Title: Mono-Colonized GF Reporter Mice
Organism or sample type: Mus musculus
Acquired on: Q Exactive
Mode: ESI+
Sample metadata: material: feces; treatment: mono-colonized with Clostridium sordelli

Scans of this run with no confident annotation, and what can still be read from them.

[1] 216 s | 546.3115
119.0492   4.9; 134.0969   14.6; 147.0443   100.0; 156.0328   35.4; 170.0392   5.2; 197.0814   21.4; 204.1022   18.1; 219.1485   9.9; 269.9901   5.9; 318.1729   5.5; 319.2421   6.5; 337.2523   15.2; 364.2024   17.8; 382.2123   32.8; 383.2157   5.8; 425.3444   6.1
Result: Likely formula C27H47NO8S ([M+H]+, ion C27H48NO8S+). A better scan would help confirm this. Estimated probability 0.75.
Chance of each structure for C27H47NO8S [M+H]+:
  CC(CCC(=O)NC(CO)CS(=O)(=O)O)C1CCC2C3C(O)CC4CC(O)CCC4(C)C3CC(O)C12C 0.28
  none of these 0.72
Peak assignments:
  m/z 119.0492 C8H7O+
  m/z 134.0969 C9H12N+
  m/z 147.0443 C9H7O2+
  m/z 156.0328 C3H10NO4S+
  m/z 197.0814 C10H13O4+
  m/z 204.1022 C12H14NO2+
  m/z 318.1729 C15H28NO4S+
  m/z 319.2421 C24H31+
  m/z 337.2523 C24H33O+
  m/z 382.2123 C24H30O4+•

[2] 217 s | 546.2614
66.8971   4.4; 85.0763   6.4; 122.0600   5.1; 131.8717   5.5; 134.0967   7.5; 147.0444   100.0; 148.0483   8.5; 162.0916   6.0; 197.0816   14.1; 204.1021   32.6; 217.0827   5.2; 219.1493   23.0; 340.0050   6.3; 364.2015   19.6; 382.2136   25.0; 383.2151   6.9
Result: Likely formula C31H35N3O6 ([M+H]+, ion C31H36N3O6+). Estimated probability 0.72.
Peak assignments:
  m/z 85.0763 C4H9N2+
  m/z 122.0600 C7H8NO+
  m/z 134.0967 C9H12N+
  m/z 147.0444 C9H7O2+
  m/z 162.0916 C10H12NO+
  m/z 197.0816 C10H13O4+
  m/z 204.1021 C12H14NO2+
  m/z 217.0827 C8H13N2O5+
  m/z 219.1493 C13H19N2O+
  m/z 364.2015 C22H26N3O2+
  m/z 382.2136 C22H28N3O3+

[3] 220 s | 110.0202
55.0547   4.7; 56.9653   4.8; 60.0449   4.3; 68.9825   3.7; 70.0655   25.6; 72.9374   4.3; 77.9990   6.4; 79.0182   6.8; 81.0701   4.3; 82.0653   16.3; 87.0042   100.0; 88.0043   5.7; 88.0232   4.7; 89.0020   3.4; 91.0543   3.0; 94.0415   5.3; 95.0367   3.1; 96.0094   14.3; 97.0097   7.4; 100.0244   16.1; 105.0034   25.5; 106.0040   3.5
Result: Reads as magnesium adduct ion (MgC2H4N3O+). Estimated probability 0.91.
